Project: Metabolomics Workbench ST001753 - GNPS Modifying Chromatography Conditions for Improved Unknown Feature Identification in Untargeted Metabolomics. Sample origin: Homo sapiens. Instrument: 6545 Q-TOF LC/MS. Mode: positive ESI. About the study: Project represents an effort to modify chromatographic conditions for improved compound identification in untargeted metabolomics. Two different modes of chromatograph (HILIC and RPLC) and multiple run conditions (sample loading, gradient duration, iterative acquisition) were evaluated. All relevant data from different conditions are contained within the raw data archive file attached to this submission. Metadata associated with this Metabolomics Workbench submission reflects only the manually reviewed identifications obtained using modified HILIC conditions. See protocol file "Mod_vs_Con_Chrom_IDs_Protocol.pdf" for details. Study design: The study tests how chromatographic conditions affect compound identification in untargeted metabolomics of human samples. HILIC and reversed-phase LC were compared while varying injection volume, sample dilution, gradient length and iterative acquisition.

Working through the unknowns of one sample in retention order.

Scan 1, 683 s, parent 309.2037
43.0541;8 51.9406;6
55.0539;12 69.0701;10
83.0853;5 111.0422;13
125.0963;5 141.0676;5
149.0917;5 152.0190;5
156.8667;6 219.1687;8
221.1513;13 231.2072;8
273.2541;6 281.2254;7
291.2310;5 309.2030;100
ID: Ion formula probably C16H30NaO4+.

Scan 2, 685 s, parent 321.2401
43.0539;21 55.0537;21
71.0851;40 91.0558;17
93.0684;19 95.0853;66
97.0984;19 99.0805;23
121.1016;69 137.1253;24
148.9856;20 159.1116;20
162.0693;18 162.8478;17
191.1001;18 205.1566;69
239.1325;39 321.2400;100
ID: Small ions: 121.1016 C9H13+, 99.0805 C6H11O+, 95.0853 C7H11+, 71.0851 C5H11+, 55.0537 C4H7+, 43.0539 C3H7+. Tentative formulas, best first: C18H34NaO3+ (52% of fragment height).

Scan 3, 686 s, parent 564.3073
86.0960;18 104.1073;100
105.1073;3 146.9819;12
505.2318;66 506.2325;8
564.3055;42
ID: A weak lead: LPC 20:5, C28H48NO7P, [M+Na]+.
Assigned peaks: 564.3055 precursor; 505.2318 C25H39NaO7P+ (C3H9N lost); 146.9819 C2H5NaO4P+; 104.1073 C5H14NO+; 86.0960 C5H12N+

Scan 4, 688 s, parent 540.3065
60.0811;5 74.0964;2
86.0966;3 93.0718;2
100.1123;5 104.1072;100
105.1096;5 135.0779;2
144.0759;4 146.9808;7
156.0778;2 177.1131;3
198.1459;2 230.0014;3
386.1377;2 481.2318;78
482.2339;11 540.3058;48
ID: Ion C26H48NNaO7P+, likely [M+Na]+ of C26H48NO7P; structure open.
Assigned peaks: 540.3058 precursor; 481.2318 C23H39NaO7P+ (C3H9N lost); 146.9808 C2H5NaO4P+; 104.1072 C5H14NO+; 100.1123 C6H14N+; 60.0811 C3H10N+

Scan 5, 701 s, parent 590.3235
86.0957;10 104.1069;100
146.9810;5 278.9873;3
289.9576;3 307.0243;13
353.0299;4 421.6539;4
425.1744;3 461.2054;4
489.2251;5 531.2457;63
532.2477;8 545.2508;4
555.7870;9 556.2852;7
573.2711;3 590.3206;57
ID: A weak lead: LPC 22:6, C30H50NO7P, [M+Na]+.
Assigned peaks: 590.3206 precursor; 531.2457 C27H41NaO7P+ (C3H9N lost); 146.9810 C2H5NaO4P+; 104.1069 C5H14NO+; 86.0957 C5H12N+

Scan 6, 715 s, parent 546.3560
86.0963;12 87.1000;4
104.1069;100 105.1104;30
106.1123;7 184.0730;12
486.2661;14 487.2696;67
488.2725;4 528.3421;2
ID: A weak lead: LPC 20:3, C28H52NO7P, [M+H]+. This scan alone may not settle the call.
Assigned peaks: 184.0730 C5H15NO4P+; 104.1069 C5H14NO+; 86.0963 C5H12N+

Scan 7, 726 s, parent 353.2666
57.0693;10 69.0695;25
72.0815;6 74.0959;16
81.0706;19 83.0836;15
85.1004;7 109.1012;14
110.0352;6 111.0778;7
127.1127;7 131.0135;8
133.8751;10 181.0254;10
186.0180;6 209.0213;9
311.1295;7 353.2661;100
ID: Ion formula probably C21H37O4+. This spectrum alone may not be enough to confirm it.

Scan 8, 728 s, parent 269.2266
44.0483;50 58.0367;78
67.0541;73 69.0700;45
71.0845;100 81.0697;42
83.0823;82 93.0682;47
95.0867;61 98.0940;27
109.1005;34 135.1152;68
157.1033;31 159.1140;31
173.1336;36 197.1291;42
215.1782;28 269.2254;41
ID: Possibly a dimer of the ion at 135.1152. Small ions: 109.1005 C8H13+, 81.0697 C6H9+, 69.0700 C5H9+, 67.0541 C5H7+.

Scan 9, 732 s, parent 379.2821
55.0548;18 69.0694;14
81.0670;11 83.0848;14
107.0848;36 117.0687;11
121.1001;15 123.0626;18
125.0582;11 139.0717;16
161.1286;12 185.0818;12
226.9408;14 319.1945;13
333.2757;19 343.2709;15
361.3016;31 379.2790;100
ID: Neutral losses: CH2O2 to 333.2757. Small ions: 161.1286 C7H17N2O2+, 107.0848 C8H11+, 83.0848 C6H11+, 69.0694 C5H9+, 55.0548 C4H7+.

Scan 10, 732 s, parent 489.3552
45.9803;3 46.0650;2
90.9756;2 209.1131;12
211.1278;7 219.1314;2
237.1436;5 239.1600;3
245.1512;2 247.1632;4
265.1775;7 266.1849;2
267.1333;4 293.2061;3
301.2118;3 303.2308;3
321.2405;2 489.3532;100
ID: Small ions: 46.0650 C2H8N+.

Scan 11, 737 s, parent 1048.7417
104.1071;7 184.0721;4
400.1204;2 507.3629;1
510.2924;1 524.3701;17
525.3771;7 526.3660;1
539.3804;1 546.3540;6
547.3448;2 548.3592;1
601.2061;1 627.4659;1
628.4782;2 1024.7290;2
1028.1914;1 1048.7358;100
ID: Composition C52H109N2O14P2+; not identified further. What was isolated is the M+1 isotope of that ion.

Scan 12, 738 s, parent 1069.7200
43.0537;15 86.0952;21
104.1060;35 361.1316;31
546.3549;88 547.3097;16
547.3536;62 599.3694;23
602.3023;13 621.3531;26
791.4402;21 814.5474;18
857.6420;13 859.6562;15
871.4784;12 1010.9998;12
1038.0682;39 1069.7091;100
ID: Composition C52H108N2NaO14P2+; not identified further. This scan alone may not settle the call.

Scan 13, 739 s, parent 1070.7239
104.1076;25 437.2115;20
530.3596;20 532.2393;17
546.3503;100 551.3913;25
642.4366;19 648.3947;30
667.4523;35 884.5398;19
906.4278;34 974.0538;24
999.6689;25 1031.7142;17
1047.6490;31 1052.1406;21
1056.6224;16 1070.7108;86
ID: Ion formula probably C52H108N2NaO14P2+. What was isolated is the M+1 isotope of that ion.

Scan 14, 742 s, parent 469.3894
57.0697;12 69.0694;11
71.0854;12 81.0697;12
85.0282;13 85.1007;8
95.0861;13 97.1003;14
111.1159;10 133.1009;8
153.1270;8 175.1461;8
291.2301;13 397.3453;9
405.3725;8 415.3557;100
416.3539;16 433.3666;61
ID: Neutral losses: 2 H2O to 433.3666, 3 H2O to 415.3557. Tentative formulas, best first: C28H53O5+ (83% of fragment height). The first would be C28H52O5 as [M+H]+. Assuming C28H53O5+: peaks explained: 433.3666 C28H49O3+, 415.3557 C28H47O2+, 405.3725 C27H49O2+, 397.3453 C28H45O+, 153.1270 C10H17O+, 133.1009 C10H13+, 111.1159 C8H15+, 97.1003 C7H13+, 95.0861 C7H11+, 85.1007 C6H13+, 85.0282 C4H5O2+, 81.0697 C6H9+, 71.0854 C5H11+, 69.0694 C5H9+, 57.0697 C4H9+.

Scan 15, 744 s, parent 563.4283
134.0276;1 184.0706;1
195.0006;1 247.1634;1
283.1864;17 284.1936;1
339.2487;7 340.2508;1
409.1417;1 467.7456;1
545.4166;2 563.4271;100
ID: Ion formula probably C32H60NaO6+.
Assigned peaks: 563.4271 precursor; 545.4166 C32H58NaO5+ (H2O lost); 339.2487 C18H36NaO4+; 283.1864 C14H28NaO4+

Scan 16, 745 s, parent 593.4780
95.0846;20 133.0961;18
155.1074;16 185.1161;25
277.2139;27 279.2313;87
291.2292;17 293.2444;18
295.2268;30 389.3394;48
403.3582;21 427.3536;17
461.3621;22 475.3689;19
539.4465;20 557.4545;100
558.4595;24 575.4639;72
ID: Ion formula probably C36H65O6+.
Assigned peaks: 575.4639 C36H63O5+ (H2O lost); 557.4545 C36H61O4+ (2 H2O lost); 539.4465 C36H59O3+ (3 H2O lost); 461.3621 C29H49O4+; 403.3582 C27H47O2+; 389.3394 C26H45O2+; 295.2268 C18H31O3+; 279.2313 C18H31O2+; 185.1161 C10H17O3+; 155.1074 C9H15O2+; 95.0846 C7H11+

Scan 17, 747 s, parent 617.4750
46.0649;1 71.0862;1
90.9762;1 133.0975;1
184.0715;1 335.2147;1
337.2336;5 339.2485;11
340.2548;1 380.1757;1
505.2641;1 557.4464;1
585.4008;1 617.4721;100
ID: Ion C36H66NaO6+, likely [M+Na]+ of C36H66O6; structure open. This ion alone may not settle the call.
Assigned peaks: 617.4721 precursor; 339.2485 C18H36NaO4+; 337.2336 C18H34NaO4+; 71.0862 C5H11+

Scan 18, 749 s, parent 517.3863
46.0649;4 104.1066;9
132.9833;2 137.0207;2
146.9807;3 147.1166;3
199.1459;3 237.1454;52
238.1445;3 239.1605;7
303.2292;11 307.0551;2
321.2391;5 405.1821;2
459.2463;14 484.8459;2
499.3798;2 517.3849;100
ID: Small ions: 147.1166 C11H15+, 104.1066 C5H14NO+, 46.0649 C2H8N+.

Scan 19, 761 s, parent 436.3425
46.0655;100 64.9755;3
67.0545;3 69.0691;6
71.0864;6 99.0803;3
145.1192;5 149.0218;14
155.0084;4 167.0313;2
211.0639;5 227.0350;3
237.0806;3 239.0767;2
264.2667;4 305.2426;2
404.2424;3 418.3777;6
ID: Ion formula probably C26H46NO4+. Likely class: Benzene and substituted derivatives.
Assigned peaks: 71.0864 C5H11+; 69.0691 C5H9+

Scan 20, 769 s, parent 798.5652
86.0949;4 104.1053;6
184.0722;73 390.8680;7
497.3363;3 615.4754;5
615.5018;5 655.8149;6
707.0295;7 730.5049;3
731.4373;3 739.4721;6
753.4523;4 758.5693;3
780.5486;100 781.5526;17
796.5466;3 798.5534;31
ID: A weak lead: PC 36:4;O, C44H80NO9P, [M+H]+.
Assigned peaks: 780.5486 C44H79NO8P+ (H2O lost); 184.0722 C5H15NO4P+

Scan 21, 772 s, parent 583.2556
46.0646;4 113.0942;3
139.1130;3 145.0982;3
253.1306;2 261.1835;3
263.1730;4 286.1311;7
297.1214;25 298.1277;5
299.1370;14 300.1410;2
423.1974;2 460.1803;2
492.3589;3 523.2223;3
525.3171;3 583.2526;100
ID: Ion C33H35N4O6+, likely [M+H]+ of C33H34N4O6; structure open.
Assigned peaks: 583.2526 precursor; 523.2223 C32H31N2O5+ (CH4N2O lost); 299.1370 C14H21NO6+•; 297.1214 C17H17N2O3+; 286.1311 C16H18N2O3+•; 261.1835 C17H25O2+; 46.0646 C2H8N+
Possible structures for C33H34N4O6 [M+H]+ (probability): C=CC1=C(C)C(=O)NC1=Cc1[nH]c(Cc2[nH]c3c(c2CCC(=O)O)C(C)C2=C(C=C)C(=O)NC2=C3)c(CCC(=O)O)c1C: 0.15; not listed: 0.85

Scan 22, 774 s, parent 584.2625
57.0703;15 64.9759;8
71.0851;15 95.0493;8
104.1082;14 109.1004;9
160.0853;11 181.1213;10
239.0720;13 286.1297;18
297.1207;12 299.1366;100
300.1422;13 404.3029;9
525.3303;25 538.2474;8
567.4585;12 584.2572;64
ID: Small ions: 109.1004 C8H13+, 95.0493 C6H7O+, 71.0851 C5H11+, 57.0703 C4H9+.

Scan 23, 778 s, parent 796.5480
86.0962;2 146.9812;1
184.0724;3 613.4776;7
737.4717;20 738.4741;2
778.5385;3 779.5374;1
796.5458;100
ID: Probably PC 36:5;O, C44H78NO9P, as [M+H]+. This scan alone may not settle the call.
Assigned peaks: 796.5458 precursor; 778.5385 C44H77NO8P+ (H2O lost); 737.4717 C41H70O9P+ (C3H9N lost); 613.4776 C32H70O8P+; 184.0724 C5H15NO4P+; 86.0962 C5H12N+

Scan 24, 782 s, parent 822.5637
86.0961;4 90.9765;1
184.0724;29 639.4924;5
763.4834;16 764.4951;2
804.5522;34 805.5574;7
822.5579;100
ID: Neutral losses: H2O to 804.5522. Small ions: 86.0961 C5H12N+.

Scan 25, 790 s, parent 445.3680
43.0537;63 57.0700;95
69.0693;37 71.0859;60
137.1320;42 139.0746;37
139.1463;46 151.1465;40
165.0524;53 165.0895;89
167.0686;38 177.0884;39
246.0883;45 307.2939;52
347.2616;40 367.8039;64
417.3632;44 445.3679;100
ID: Ion formula probably C29H49O3+.
